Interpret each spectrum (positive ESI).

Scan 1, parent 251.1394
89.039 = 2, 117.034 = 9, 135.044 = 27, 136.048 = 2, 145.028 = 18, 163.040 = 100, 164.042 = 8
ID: Likely Caffeoyl putrescin, NCCCCNC(=O)C=Cc1ccc(O)c(O)c1 (C13H18N2O3, [M+H]+). Class: Cinnamic acids and derivatives. RT 0.8 min.
Annotated peaks: m/z 117.034 C8H5O+; m/z 135.044 C8H7O2+; m/z 163.040 C9H7O3+ caffeoyl acylium
Structure candidates for C13H18N2O3 [M+H]+, most likely first: Caffeoyl putrescin, NCCCCNC(=O)C=Cc1ccc(O)c(O)c1: 0.88; other: 0.12

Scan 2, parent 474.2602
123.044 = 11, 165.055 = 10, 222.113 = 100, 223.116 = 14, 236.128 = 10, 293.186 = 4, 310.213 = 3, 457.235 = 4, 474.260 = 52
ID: Likely Di-dihydrocaffeoyl spermidine, O=C(CCc1ccc(O)c(O)c1)NCCCCNCCCNC(=O)CCc1ccc(O)c(O)c1 (C25H35N3O6, [M+H]+). Class: Phenols. RT 3.2 min.
Annotated peaks: m/z 123.044 C7H7O2+; m/z 165.055 C9H9O3+; m/z 222.113 C12H16NO3+; m/z 236.128 C13H18NO3+; m/z 293.186 C16H25N2O3+; m/z 474.260 precursor
Structure candidates for C25H35N3O6 [M+H]+, most likely first: Di-dihydrocaffeoyl spermidine, O=C(CCc1ccc(O)c(O)c1)NCCCCNCCCNC(=O)CCc1ccc(O)c(O)c1: 0.80; NCCCCN(CCCNC(=O)CCc1ccc(O)c(O)c1)C(=O)CCc1ccc(O)c(O)c1: 0.06; NCCCNCCCCN(C(=O)CCc1ccc(O)c(O)c1)C(=O)CCc1ccc(O)c(O)c1: 0.03; NCCCN(CCCCNC(=O)CCc1ccc(O)c(O)c1)C(=O)CCc1ccc(O)c(O)c1: 0.03; other: 0.08

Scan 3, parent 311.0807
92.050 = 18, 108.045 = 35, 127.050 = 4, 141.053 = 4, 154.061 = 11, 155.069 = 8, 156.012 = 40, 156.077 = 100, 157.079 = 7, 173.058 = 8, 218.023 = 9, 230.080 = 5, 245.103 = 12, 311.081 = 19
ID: Likely Sulfadimethoxine, COc1cc(NS(=O)(=O)c2ccc(N)cc2)nc(OC)n1 (C12H14N4O4S, [M+H]+). Class: Benzene and substituted derivatives. RT 4.4 min.
Annotated peaks: m/z 92.050 C6H6N+; m/z 108.045 C6H6NO+; m/z 127.050 C5H7N2O2+; m/z 154.061 C6H8N3O2+; m/z 156.012 C6H6NO2S+; m/z 156.077 C6H10N3O2+; m/z 218.023 C6H8N3O4S+ loss of C6H7N; m/z 245.103 C12H13N4O2+ loss of H2O2S; m/z 311.081 precursor
Structure candidates for C12H14N4O4S [M+H]+, most likely first: Sulfadimethoxine, COc1cc(NS(=O)(=O)c2ccc(N)cc2)nc(OC)n1: 0.79; sulphamoprine, COc1cc(OC)nc(NS(=O)(=O)c2ccc(N)cc2)n1: 0.09; Sulfadoxine, COc1ncnc(NS(=O)(=O)c2ccc(N)cc2)c1OC: 0.05; other: 0.07

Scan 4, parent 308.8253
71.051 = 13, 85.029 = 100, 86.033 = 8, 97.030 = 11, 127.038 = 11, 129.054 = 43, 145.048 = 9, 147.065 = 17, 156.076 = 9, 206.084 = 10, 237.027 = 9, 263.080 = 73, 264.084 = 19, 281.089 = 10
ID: Small ions: 85.029 C4H5O2+. No formula scored well. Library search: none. RT 4.6 min.

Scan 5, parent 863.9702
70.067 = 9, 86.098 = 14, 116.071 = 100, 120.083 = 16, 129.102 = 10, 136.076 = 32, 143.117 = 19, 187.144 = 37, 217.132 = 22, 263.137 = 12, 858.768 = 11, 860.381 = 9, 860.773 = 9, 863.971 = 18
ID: Small ions: 116.071 C5H10NO2+. No formula scored well. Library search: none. RT 4.9 min.

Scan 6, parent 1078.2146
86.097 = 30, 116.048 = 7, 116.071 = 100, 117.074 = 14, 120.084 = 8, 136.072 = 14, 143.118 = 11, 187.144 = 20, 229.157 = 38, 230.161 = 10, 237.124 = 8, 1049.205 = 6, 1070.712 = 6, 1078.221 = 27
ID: Small ions: 116.071 C5H10NO2+, 86.097 C5H12N+. Often a marker: 86.097 (leucine or isoleucine immonium); isomers are possible. No formula scored well. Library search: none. RT 5.3 min.

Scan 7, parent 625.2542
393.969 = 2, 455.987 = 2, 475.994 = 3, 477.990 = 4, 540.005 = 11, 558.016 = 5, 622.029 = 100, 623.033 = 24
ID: Tentative composition C36H37N2O8+. Much of the strong signal is not assigned to this ion. RT 5.4 min.

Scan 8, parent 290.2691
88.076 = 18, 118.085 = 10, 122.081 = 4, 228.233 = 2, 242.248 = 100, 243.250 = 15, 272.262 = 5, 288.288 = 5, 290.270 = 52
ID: Likely formula C16H35NO3 ([M+H]+, ion C16H36NO3+). Class: Organonitrogen compounds. RT 5.8 min.
Annotated peaks: m/z 88.076 C4H10NO+; m/z 118.085 C5H12NO2+; m/z 122.081 C4H12NO3+; m/z 242.248 C15H32NO+ loss of CH4O2; m/z 290.270 precursor
Structure candidates for C16H35NO3 [M+H]+, most likely first: N,N-bis(2-hydroxyethyl)dodecan-1-amine oxide, CCCCCCCCCCCC[N+]([O-])(CCO)CCO: 0.46; other: 0.54

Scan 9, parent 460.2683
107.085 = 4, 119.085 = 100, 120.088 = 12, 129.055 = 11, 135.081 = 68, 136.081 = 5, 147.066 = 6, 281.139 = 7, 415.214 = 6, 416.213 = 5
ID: Tentative composition C26H38NO6+. This scan alone may not settle the call. RT 6.3 min.
Annotated peaks: m/z 107.085 C8H11+; m/z 119.085 C9H11+; m/z 129.055 C6H9O3+; m/z 135.081 C9H11O+; m/z 147.066 C6H11O4+; m/z 281.139 C15H21O5+; m/z 415.214 C24H31O6+ loss of C2H7N

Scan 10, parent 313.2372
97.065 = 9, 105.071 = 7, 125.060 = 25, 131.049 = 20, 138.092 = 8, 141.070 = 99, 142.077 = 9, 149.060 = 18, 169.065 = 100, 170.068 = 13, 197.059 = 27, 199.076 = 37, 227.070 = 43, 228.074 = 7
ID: Composition C18H33O4+; not identified further. This scan alone may not settle the call. RT 6.6 min.

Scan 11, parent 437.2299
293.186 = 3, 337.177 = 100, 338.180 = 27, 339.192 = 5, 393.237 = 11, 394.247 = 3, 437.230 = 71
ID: Tentative composition C25H34NaO5+. RT 7.4 min.
Annotated peaks: m/z 337.177 C20H26NaO3+; m/z 339.192 C20H28NaO3+ loss of C5H6O2; m/z 393.237 C24H34NaO3+ loss of CO2; m/z 437.230 precursor

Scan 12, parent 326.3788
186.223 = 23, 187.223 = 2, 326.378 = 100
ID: [M]+ of C22H48N; a weak lead is Didecyl-dimethylammonium, CCCCCCCCCC[N+](C)(C)CCCCCCCCCC or something close to it. Class: Organonitrogen compounds. This scan alone may not settle the call. RT 7.9 min.
Annotated peaks: m/z 186.223 C12H28N+; m/z 326.378 precursor
Structure candidates for C22H48N [M]+, most likely first: Didecyl-dimethylammonium, CCCCCCCCCC[N+](C)(C)CCCCCCCCCC: 0.52; other: 0.48

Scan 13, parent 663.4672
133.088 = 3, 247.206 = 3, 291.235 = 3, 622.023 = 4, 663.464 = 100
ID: Tentative composition C33H68NaO11+. This ion alone may not settle the call. RT 8.1 min.

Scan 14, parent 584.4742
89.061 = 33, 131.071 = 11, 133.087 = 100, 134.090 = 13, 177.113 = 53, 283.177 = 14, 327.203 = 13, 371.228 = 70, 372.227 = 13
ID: Tentative composition C30H66NO9+. Class: Organooxygen compounds. RT 8.5 min.
Annotated peaks: m/z 131.071 C6H11O3+; m/z 177.113 C8H17O4+; m/z 327.203 C14H31O8+; m/z 371.228 C16H35O9+
Structure candidates for C30H62O9 [M+NH4]+, most likely first: CCCCCCCCCCCCCCOCCOCCOCCOCCOCCOCCOCCOCCO: 0.47; other: 0.53

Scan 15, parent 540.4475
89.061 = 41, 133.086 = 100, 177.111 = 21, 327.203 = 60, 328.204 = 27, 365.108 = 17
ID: Likely formula C28H58O8 ([M+NH4]+, ion C28H62NO8+). Class: Organooxygen compounds. This scan alone may not settle the call. RT 8.5 min.
Annotated peaks: m/z 327.203 C14H31O8+
Structure candidates for C28H58O8 [M+NH4]+, most likely first: CCCCCCCCCCCCCCOCCOCCOCCOCCOCCOCCOCCO: 0.31; other: 0.69

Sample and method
Source given for the study: food metagenome
Acquired on: maXis
Extract: ethanol-water
Material: food
Method: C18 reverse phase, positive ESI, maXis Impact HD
Dataset: GFOP - Food - Plate1-26;28
